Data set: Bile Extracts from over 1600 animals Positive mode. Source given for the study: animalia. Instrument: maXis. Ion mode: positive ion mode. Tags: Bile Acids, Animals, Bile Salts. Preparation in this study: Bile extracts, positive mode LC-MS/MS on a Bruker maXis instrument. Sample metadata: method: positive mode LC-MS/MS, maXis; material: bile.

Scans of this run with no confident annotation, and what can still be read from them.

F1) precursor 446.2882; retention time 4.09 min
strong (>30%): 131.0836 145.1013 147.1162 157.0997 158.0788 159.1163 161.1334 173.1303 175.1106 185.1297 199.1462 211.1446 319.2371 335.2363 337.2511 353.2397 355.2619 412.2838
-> Ion formula probably C26H40NO5+. (p = 0.83).
Peaks: 355.2619 = C24H35O2+ loss of C2H5NO3; 337.2511 = C24H33O+; 335.2363 = C24H31O+; 199.1462 = C15H19+; 175.1106 = C12H15O+; 173.1303 = C13H17+; 161.1334 = C12H17+; 159.1163 = C12H15+; 157.0997 = C12H13+; 147.1162 = C11H15+; 145.1013 = C11H13+; 131.0836 = C10H11+

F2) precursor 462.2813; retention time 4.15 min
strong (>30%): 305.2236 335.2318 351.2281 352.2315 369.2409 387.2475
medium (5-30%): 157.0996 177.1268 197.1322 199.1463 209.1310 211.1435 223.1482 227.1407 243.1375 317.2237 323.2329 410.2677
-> Ion formula probably C26H40NO6+. This scan alone may not settle the call. (p = 0.88).
Peaks: 369.2409 = C24H33O3+ loss of C2H7NO3; 351.2281 = C24H31O2+; 323.2329 = C23H31O+; 317.2237 = C24H29+; 305.2236 = C23H29+; 243.1375 = C16H19O2+; 227.1407 = C16H19O+; 223.1482 = C17H19+; 209.1310 = C16H17+; 199.1463 = C15H19+; 197.1322 = C15H17+; 177.1268 = C12H17O+; 157.0996 = C12H13+

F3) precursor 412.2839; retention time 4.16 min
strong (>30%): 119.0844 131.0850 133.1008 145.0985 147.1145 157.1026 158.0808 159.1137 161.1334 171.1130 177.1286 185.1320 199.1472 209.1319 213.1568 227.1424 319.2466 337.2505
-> Ion C26H38NO3+, likely [M+H-2H2O]+ of C26H41NO5; structure open. Likely class: Steroids and steroid derivatives. (p = 0.87).
Peaks: 337.2505 = C24H33O+ loss of C2H5NO2; 227.1424 = C16H19O+; 209.1319 = C16H17+; 199.1472 = C15H19+; 185.1320 = C14H17+; 177.1286 = C12H17O+; 161.1334 = C12H17+; 158.0808 = C7H12NO3+; 157.1026 = C12H13+; 133.1008 = C10H13+; 131.0850 = C10H11+; 119.0844 = C9H11+

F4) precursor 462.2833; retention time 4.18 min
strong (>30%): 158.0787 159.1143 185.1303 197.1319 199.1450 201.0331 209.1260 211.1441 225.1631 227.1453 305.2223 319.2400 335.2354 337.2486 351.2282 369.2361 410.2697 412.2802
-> Ion C26H40NO6+, likely [M+H]+ of C26H39NO6; structure open. This scan alone may not settle the call. (p = 0.70).
Peaks: 351.2282 = C24H31O2+; 337.2486 = C24H33O+; 335.2354 = C24H31O+; 319.2400 = C24H31+; 225.1631 = C17H21+; 197.1319 = C15H17+; 185.1303 = C14H17+

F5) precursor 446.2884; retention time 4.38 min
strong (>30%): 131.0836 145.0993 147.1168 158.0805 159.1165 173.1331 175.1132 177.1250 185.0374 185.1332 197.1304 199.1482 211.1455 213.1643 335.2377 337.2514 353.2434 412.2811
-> Ion formula probably C26H40NO5+. This scan alone may not settle the call. (p = 0.77).
Peaks: 353.2434 = C24H33O2+ loss of C2H7NO3; 337.2514 = C24H33O+; 335.2377 = C24H31O+; 213.1643 = C16H21+; 211.1455 = C16H19+; 199.1482 = C15H19+; 197.1304 = C15H17+; 185.1332 = C14H17+; 175.1132 = C12H15O+; 173.1331 = C13H17+; 159.1165 = C12H15+; 158.0805 = C7H12NO3+; 147.1168 = C11H15+; 145.0993 = C11H13+; 131.0836 = C10H11+

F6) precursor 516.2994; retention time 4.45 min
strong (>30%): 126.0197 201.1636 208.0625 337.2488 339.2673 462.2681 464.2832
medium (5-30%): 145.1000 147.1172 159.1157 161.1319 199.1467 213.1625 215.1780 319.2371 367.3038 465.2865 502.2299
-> Composition C26H46NO7S+; not identified further. (p = 0.98).
Peaks: 462.2681 = C26H40NO4S+ loss of 3 H2O; 367.3038 = C23H43OS+; 337.2488 = C24H33O+; 215.1780 = C16H23+; 213.1625 = C16H21+; 208.0625 = C7H14NO4S+; 201.1636 = C15H21+; 199.1467 = C15H19+; 161.1319 = C12H17+; 159.1157 = C12H15+; 147.1172 = C11H15+; 145.1000 = C11H13+; 126.0197 = C5H4NO3+

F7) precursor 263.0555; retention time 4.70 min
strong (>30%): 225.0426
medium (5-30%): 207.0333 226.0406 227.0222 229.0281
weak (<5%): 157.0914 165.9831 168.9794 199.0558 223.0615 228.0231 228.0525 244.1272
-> Reads as siloxane background ion. (p = 0.95)

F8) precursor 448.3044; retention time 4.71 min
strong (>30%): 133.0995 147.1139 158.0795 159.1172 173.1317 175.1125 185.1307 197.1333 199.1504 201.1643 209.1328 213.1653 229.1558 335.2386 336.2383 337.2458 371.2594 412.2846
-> Composition C26H42NO5+; not identified further. Likely class: Steroids and steroid derivatives. (p = 0.99).
Peaks: 412.2846 = C26H38NO3+ loss of 2 H2O; 371.2594 = C24H35O3+ loss of C2H7NO2; 335.2386 = C24H31O+; 229.1558 = C16H21O+; 213.1653 = C16H21+; 209.1328 = C16H17+; 201.1643 = C15H21+; 197.1333 = C15H17+; 185.1307 = C14H17+; 175.1125 = C12H15O+; 173.1317 = C13H17+; 159.1172 = C12H15+; 158.0795 = C7H12NO3+; 133.0995 = C10H13+

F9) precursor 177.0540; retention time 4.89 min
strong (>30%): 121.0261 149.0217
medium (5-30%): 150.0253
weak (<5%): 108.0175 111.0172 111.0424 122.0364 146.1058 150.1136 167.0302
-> Composition C10H9O3+; not identified further. This scan alone may not settle the call. (p = 0.98).
Ranked candidates for C10H10O4 [M+H-H2O]+: Monoethyl phthalate, CCOC(=O)c1ccccc1C(=O)O 32%; other 68%
Peaks: 149.0217 = C8H5O3+ loss of C2H4

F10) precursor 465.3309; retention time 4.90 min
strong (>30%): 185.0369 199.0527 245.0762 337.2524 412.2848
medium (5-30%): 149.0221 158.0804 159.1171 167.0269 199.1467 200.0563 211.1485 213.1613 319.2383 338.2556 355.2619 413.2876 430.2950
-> Ion formula probably C26H45N2O5+. Another ion of the same compound would help confirm this. (p = 0.78).
Peaks: 430.2950 = C26H40NO4+ loss of H2O + NH3; 412.2848 = C26H38NO3+ loss of 2 H2O + NH3; 337.2524 = C24H33O+; 211.1485 = C16H19+; 199.1467 = C15H19+; 159.1171 = C12H15+; 158.0804 = C7H12NO3+; 149.0221 = C8H5O3+

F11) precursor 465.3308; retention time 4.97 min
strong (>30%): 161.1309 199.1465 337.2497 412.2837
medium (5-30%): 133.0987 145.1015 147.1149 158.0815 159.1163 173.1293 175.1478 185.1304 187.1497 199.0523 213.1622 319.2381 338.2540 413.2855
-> Ion formula probably C26H45N2O5+. Another ion of the same compound would help confirm this. (p = 0.70).
Peaks: 412.2837 = C26H38NO3+ loss of 2 H2O + NH3; 213.1622 = C16H21+; 199.1465 = C15H19+; 187.1497 = C14H19+; 185.1304 = C14H17+; 175.1478 = C13H19+; 173.1293 = C8H17N2O2+; 161.1309 = C12H17+; 159.1163 = C12H15+; 158.0815 = C7H12NO3+; 147.1149 = C11H15+; 145.1015 = C11H13+; 133.0987 = C5H13N2O2+

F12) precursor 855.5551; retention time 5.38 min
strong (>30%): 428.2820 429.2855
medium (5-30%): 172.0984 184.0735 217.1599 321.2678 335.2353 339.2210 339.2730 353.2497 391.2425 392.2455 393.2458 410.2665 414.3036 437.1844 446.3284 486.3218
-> Ion formula probably C52H75N2O8+. Another ion of the same compound would help confirm this. (p = 0.72).
Peaks: 486.3218 = C29H44NO5+; 437.1844 = C28H25N2O3+; 410.2665 = C26H36NO3+; 217.1599 = C15H21O+

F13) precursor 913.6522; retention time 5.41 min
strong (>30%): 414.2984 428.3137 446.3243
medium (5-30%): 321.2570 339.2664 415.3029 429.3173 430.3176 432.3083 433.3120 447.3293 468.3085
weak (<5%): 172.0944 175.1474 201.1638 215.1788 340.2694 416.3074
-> Ion formula probably C58H89O8+. Another ion of the same compound would help confirm this. (p = 0.59).
Peaks: 339.2664 = C24H35O+; 321.2570 = C24H33+; 201.1638 = C15H21+

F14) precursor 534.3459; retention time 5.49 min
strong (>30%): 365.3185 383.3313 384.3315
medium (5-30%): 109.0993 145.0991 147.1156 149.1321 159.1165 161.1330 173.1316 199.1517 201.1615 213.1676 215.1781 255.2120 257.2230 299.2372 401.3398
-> Composition C27H52NO7S+; not identified further. Likely class: Steroids and steroid derivatives. This scan alone may not settle the call. (p = 0.96).
Peaks: 401.3398 = C24H49O2S+; 384.3315 = C23H46NOS+; 383.3313 = C24H47OS+; 299.2372 = C18H35OS+; 215.1781 = C16H23+; 213.1676 = C13H25S+; 201.1615 = C15H21+; 199.1517 = C12H23S+; 173.1316 = C13H17+; 161.1330 = C12H17+; 159.1165 = C12H15+; 149.1321 = C11H17+; 147.1156 = C11H15+; 109.0993 = C8H13+

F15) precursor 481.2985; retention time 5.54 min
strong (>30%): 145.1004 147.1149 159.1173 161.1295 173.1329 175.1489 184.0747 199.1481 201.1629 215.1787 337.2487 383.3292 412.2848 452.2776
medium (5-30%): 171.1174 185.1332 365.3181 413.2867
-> Not annotated.

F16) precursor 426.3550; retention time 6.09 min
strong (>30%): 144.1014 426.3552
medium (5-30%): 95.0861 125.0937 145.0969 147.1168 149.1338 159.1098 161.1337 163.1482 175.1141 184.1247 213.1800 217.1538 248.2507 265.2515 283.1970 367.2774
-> Composition C25H48NO4+; not identified further. This scan alone may not settle the call.

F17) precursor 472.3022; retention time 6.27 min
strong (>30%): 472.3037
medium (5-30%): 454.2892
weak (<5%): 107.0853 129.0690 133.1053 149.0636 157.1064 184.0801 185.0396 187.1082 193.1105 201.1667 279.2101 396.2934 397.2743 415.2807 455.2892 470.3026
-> Likely Glycoursodeoxycholic acid, CC(CCC(=O)NCC(=O)O)C1CCC2C3C(O)CC4CC(O)CCC4(C)C3CCC12C (C26H43NO5, [M+Na]+). Another ion of the same compound would help confirm this. (p = 0.77).
Peaks: 472.3037 = C26H43NNaO5+ (precursor); 454.2892 = C26H41NNaO4+ loss of H2O; 396.2934 = C26H38NO2+ loss of H5NaO3; 187.1082 = C11H16NaO+; 107.0853 = C8H11+

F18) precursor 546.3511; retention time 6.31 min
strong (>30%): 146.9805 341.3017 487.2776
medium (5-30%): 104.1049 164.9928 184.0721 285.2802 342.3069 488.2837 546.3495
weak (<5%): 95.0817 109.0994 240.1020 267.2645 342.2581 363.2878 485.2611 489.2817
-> Probably LPC 18:0, C26H54NO7P, as [M+Na]+. (p = 0.75).
Peaks: 546.3495 = C26H54NNaO7P+ (precursor); 487.2776 = C23H45NaO7P+ loss of C3H9N; 341.3017 = C21H41O3+; 285.2802 = C18H37O2+; 146.9805 = C2H5NaO4P+

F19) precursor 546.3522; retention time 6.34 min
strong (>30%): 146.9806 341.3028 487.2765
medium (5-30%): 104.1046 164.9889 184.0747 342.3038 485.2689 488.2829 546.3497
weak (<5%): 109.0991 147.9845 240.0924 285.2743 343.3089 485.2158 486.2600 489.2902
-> Probably LPC 18:0, C26H54NO7P, as [M+Na]+. (p = 0.77).
Peaks: 546.3497 = C26H54NNaO7P+ (precursor); 487.2765 = C23H45NaO7P+ loss of C3H9N; 341.3028 = C21H41O3+; 146.9806 = C2H5NaO4P+

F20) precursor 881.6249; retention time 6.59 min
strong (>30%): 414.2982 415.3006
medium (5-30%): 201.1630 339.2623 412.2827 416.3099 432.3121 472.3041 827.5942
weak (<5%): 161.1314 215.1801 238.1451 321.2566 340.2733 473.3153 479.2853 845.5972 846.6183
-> Ion C52H85N2O9+, likely [M+H]+ of C52H84N2O9; structure open. (p = 0.83).
Ranked candidates for C52H84N2O9 [M+H]+: CC(CCC(=O)NCC(=O)OC1CCC2(C)C(C1)CC(O)C1C2CCC2(C)C(C(C)CCC(=O)NCC(=O)O)CCC12)C1CCC2C3C(O)CC4CC(O)CCC4(C)C3CCC12C 59%; CC(CCC(=O)NCC(=O)O)C1CCC2C3C(O)CC4CC(OC(=O)CNC(=O)CCC(C)C5CCC6C7CCC8CC(O)CCC8(C)C7CC(O)C56C)CCC4(C)C3CCC12C 10%; CC(CCC(=O)NCC(=O)OC1CCC2(C)C(CCC3C2CC(O)C2(C)C(C(C)CCC(=O)NCC(=O)O)CCC32)C1)C1CCC2C3CCC4CC(O)CCC4(C)C3CC(O)C12C 3%; other 28%
Peaks: 845.5972 = C52H81N2O7+ loss of 2 H2O; 827.5942 = C52H79N2O6+ loss of 3 H2O; 432.3121 = C26H42NO4+; 414.2982 = C26H40NO3+; 412.2827 = C26H38NO3+; 339.2623 = C19H35N2O3+; 215.1801 = C16H23+; 201.1630 = C15H21+

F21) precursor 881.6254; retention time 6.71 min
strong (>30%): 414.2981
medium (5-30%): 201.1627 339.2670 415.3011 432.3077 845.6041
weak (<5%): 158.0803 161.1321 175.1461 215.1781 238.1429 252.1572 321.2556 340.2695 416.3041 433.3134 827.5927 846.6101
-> Ion C52H85N2O9+, likely [M+H]+ of C52H84N2O9; structure open. Likely class: Steroids and steroid derivatives. (p = 0.86).
Ranked candidates for C52H84N2O9 [M+H]+: CC(CCC(=O)NCC(=O)OC1CCC2(C)C(C1)CC(O)C1C2CCC2(C)C(C(C)CCC(=O)NCC(=O)O)CCC12)C1CCC2C3C(O)CC4CC(O)CCC4(C)C3CCC12C 60%; CC(CCC(=O)NCC(=O)O)C1CCC2C3C(O)CC4CC(OC(=O)CNC(=O)CCC(C)C5CCC6C7CCC8CC(O)CCC8(C)C7CC(O)C56C)CCC4(C)C3CCC12C 10%; CC(CCC(=O)NCC(=O)OC1CCC2(C)C(CCC3C2CC(O)C2(C)C(C(C)CCC(=O)NCC(=O)O)CCC32)C1)C1CCC2C3CCC4CC(O)CCC4(C)C3CC(O)C12C 3%; other 27%
Peaks: 845.6041 = C52H81N2O7+ loss of 2 H2O; 432.3077 = C26H42NO4+; 414.2981 = C26H40NO3+; 201.1627 = C15H21+

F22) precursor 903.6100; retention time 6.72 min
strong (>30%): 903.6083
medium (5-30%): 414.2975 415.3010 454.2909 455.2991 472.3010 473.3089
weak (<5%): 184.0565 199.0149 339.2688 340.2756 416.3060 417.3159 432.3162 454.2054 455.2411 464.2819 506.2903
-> [M+Na]+ of C52H84N2O9; best candidate, uncertain: CC(CCC(=O)NCC(=O)OC1CCC2(C)C(C1)CC(O)C1C2CCC2(C)C(C(C)CCC(=O)NCC(=O)O)CCC12)C1CCC2C3C(O)CC4CC(O)CCC4(C)C3CCC12C. Likely class: Steroids and steroid derivatives. Another ion of the same compound would help confirm this. (p = 0.55).
Peaks: 903.6083 = C52H84N2NaO9+ (precursor); 184.0565 = C6H11NNaO4+

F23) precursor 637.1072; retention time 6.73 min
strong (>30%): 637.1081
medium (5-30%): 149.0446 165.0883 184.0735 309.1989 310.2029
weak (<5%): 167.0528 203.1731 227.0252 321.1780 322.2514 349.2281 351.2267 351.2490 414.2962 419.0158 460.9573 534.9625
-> No confident match or formula.

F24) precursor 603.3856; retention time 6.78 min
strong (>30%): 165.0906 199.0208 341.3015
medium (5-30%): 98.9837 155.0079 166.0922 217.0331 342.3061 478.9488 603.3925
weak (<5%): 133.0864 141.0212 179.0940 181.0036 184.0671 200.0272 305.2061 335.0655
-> Ion formula probably C33H56NaO8+. This scan alone may not settle the call. (p = 0.78).
Peaks: 603.3925 = C33H56NaO8+ (precursor); 341.3015 = C21H41O3+; 199.0208 = C6H8NaO6+; 165.0906 = C10H13O2+

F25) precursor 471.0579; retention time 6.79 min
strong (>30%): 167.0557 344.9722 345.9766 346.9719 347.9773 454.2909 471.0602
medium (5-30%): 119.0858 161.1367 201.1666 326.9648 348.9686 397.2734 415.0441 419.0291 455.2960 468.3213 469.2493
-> By mass alone: 119.0858 C9H11+.
